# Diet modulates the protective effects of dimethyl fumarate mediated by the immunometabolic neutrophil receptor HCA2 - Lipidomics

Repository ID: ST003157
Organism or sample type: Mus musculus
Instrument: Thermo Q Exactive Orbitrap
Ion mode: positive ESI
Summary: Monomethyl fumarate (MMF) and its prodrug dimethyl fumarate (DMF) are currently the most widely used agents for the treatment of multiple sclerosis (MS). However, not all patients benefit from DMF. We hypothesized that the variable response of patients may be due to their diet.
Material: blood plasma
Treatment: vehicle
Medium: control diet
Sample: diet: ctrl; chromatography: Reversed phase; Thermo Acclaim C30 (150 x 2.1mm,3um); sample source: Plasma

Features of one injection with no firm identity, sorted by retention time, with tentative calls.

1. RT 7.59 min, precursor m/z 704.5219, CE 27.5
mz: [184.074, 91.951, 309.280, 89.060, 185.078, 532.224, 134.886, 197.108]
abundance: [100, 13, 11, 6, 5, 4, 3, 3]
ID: C38H75NO8P+; most likely C38H74NO8P as [M+H]+. No structure assigned. The spectrum may be mixed.
Peaks: 309.280 C20H37O2+ | 184.074 C5H15NO4P+

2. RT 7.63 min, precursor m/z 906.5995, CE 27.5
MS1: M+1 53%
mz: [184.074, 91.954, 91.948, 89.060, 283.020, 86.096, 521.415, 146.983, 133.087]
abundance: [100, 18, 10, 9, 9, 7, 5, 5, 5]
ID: Fragments with one fitting formula: 89.060 C4H9O2+, 86.096 C5H12N+. Formula: undetermined. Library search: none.

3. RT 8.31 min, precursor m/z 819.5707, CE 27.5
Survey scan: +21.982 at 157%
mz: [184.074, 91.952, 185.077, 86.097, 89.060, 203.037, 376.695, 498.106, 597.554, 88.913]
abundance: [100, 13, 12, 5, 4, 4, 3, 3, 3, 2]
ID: Ion formula probably C47H81NO8P+.

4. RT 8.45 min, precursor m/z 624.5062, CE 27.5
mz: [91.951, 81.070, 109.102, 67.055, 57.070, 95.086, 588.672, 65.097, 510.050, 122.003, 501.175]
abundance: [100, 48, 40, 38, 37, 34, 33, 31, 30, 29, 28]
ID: Composition C41H67O4+; not identified further. What was isolated is the M+1 isotope of that ion.

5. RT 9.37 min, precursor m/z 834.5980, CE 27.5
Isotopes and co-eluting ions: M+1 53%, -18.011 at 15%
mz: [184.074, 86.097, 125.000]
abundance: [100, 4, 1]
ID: Likely the lipid PC 40:7 (C48H82NO8P, [M+H]+). What was isolated is the M+2 isotope of that ion.

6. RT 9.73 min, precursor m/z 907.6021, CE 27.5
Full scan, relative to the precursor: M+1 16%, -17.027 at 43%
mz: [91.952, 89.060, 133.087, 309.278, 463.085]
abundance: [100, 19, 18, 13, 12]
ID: Fragments with one fitting formula: 133.087 C6H13O3+, 89.060 C4H9O2+. Formula: undetermined. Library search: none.

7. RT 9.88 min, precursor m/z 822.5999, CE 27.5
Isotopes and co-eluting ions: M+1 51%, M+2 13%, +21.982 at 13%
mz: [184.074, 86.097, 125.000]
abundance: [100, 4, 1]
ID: C47H85NO8P+; most likely C47H84NO8P as [M+H]+. No structure assigned. Likely class: Glycerophospholipids.
Peaks: 184.074 C5H15NO4P+ | 86.097 C5H12N+

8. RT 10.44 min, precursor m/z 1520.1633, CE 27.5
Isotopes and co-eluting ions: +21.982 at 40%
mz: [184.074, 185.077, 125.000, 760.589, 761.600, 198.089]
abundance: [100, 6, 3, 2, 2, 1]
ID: Likely the lipid PC 34:1 (C42H82NO8P, [2M+H]+). This ion alone may not settle the call.
Peaks: 184.074 C5H15NO4P+

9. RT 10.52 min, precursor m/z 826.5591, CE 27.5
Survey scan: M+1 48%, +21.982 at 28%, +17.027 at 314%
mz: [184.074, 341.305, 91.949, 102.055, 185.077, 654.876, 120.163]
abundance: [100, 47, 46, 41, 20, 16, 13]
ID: Tentatively the lipid PS 39:4 (C45H80NO10P, [M+H]+).
Peaks: 341.305 C21H41O3+ | 184.074 C5H15NO4P+ | 102.055 C4H8NO2+

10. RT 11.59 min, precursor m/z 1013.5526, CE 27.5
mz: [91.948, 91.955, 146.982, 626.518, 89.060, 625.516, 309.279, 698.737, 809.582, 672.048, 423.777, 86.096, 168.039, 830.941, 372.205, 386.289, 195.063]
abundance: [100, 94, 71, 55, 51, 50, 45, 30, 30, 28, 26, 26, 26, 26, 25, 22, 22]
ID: Fragments with one fitting formula: 89.060 C4H9O2+, 86.096 C5H12N+. Formula: undetermined. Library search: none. The spectrum may be mixed.

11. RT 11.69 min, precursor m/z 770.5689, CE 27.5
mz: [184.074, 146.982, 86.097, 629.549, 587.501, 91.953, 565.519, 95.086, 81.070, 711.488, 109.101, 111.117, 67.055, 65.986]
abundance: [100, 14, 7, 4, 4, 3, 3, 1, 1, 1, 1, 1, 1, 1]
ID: Ion formula probably C43H81NO8P+. The spectrum may be mixed.
Peaks: 184.074 C5H15NO4P+ | 86.097 C5H12N+

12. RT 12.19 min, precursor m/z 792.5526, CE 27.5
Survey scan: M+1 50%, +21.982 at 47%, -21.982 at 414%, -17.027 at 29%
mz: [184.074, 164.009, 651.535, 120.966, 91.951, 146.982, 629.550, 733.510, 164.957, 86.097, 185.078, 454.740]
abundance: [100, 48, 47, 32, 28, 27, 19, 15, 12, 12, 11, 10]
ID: Ion formula probably C43H80NNaO8P+. Likely class: Glycerophospholipids.
Peaks: 164.957 CH3NaO6P+ | 164.009 C2H8NNaO4P+ | 146.982 C2H5NaO4P+ | 86.097 C5H12N+

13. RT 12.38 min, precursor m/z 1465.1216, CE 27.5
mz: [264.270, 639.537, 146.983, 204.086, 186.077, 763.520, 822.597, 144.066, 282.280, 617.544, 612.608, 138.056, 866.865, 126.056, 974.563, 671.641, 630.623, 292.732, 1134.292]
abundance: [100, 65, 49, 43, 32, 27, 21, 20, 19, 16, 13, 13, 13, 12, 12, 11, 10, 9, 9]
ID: Fragments with one fitting formula: 144.066 C6H10NO3+, 138.056 C7H8NO2+. Formula: undetermined. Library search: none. The spectrum may be mixed.

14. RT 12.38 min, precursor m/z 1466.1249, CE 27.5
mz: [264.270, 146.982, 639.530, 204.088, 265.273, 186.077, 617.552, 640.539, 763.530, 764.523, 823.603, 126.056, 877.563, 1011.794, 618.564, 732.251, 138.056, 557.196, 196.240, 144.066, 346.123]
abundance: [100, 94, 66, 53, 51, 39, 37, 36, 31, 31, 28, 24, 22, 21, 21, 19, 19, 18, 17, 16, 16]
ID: Fragments with one fitting formula: 144.066 C6H10NO3+, 138.056 C7H8NO2+. Formula: undetermined. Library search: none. The spectrum may be mixed.

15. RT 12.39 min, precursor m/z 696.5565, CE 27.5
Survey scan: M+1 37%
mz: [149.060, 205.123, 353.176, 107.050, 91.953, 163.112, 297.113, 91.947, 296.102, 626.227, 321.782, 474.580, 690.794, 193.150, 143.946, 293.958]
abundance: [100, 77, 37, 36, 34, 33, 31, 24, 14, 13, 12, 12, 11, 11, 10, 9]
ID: Candidate ion formulas, none certain: C44H74NO5+, score 0.36. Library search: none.
